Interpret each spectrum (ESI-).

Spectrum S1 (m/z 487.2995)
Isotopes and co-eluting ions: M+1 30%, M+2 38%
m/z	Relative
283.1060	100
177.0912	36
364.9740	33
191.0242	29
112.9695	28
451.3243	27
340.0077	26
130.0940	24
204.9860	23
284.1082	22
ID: Neutral losses: HCl to 451.3243. Eluted at 105 s. CE 37.

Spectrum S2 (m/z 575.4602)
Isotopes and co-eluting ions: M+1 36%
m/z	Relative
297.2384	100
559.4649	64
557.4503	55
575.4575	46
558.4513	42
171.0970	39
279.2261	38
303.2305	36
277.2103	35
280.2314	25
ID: Neutral losses: H2O to 557.4503. Eluted at 111 s. CE 44.

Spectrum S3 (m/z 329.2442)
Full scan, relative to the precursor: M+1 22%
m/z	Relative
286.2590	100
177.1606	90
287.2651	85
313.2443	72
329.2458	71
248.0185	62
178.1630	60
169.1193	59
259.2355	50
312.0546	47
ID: Unknown. Eluted at 75 s. CE 24.

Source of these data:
Species: Homo sapiens
Mass spectrometer: Agilent 6550 QTOF
Clinical group: unexplained infertility
Material: follicular fluid
Method: HILIC negative mode
This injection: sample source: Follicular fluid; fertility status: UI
Dataset: Dysregulated Follicular Fluid Metabolism in Women with Unexplained Infertility
Accession: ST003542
